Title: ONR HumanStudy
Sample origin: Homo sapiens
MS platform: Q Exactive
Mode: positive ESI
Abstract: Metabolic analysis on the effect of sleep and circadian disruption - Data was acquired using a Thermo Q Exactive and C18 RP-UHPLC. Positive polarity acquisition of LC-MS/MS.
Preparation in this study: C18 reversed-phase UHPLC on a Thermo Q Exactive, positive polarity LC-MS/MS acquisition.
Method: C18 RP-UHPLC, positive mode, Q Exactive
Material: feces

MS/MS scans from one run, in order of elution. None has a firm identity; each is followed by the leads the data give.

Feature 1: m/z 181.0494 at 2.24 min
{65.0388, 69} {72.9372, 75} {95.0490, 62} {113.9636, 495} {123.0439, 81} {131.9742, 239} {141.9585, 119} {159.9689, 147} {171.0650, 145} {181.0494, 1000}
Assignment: The ion is C9H9O4+. Some main peaks are unassigned, so the spectrum may be mixed.

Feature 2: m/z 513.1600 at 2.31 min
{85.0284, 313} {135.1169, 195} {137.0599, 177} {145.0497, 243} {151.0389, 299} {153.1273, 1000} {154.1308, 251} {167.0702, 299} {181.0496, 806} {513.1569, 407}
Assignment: Ion C21H30NaO13+, likely [M+Na]+ of C21H30O13; structure open. Likely class: Saccharolipids. Another ion of the same compound would help confirm this. Estimated probability 0.90.
Peaks: 85.0284 = C4H5O2+ | 135.1169 = C10H15+ | 137.0599 = C8H9O2+ | 145.0497 = C6H9O4+ | 151.0389 = C8H7O3+ | 153.1273 = C10H17O+ | 167.0702 = C9H11O3+ | 181.0496 = C9H9O4+ | 513.1569 = C21H30NaO13+ precursor

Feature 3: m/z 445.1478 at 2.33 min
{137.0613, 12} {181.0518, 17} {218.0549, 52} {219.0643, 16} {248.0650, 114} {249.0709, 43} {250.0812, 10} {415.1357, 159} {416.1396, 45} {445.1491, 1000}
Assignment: Tentatively COc1cc(C(O)C(CO)Oc2c(OC)cc(C(=O)CCO)cc2OC)ccc1O or a related isomer (C21H26O9, [M+Na]+). Estimated probability 0.52.
Peaks: 415.1357 = C20H24NaO8+ (CH2O lost) | 445.1491 = C21H26NaO9+ precursor
Ranked candidates for C21H26O9 [M+Na]+: COc1cc(C(O)C(CO)Oc2c(OC)cc(C(=O)CCO)cc2OC)ccc1O (0.31) | other (0.69)

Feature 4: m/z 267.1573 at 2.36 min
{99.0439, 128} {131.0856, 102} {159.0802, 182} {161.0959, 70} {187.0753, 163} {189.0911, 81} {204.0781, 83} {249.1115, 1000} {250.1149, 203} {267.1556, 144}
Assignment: Ion formula probably C13H24NaO4+. Another ion of the same compound would help confirm this. Some main peaks are unassigned, so the spectrum may be mixed.

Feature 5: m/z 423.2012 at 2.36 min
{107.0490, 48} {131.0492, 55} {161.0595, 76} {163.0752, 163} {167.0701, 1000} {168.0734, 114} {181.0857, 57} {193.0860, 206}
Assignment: Tentatively 5,5'-Dimethoxysecoisolariciresinol, COc1cc(CC(CO)C(CO)Cc2cc(OC)c(O)c(OC)c2)cc(OC)c1O (C22H30O8, [M+H]+). Estimated probability 0.56.
Peaks: 107.0490 = C7H7O+ | 131.0492 = C9H7O+ | 161.0595 = C10H9O2+ | 163.0752 = C10H11O2+ | 167.0701 = C9H11O3+ | 181.0857 = C10H13O3+ | 193.0860 = C11H13O3+
Ranked candidates for C22H30O8 [M+H]+: 5,5'-Dimethoxysecoisolariciresinol, COc1cc(CC(CO)C(CO)Cc2cc(OC)c(O)c(OC)c2)cc(OC)c1O (0.56) | COc1cc(CC(O)C(O)CC(O)CCc2cc(OC)c(O)c(OC)c2)ccc1O (0.04) | other (0.40)

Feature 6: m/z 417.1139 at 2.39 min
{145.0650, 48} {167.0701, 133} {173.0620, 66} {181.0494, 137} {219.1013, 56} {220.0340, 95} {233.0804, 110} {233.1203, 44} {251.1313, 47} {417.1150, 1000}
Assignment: Ranked ion formulas (unconfirmed): C20H22ClN4O2S+ 0.08.

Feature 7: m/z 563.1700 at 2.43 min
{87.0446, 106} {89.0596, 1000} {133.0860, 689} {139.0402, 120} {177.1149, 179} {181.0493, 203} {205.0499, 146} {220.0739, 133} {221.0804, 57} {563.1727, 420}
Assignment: Small ions: 89.0596 C4H9O2+, 87.0446 C4H7O2+. Ranked ion formulas (unconfirmed): C22H31N2O15+ 0.08.

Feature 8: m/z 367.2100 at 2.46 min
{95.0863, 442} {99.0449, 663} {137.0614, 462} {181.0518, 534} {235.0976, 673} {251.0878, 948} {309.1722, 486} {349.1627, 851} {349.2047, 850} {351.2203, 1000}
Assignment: Small ions: 99.0449 C5H7O2+, 95.0863 C7H11+.
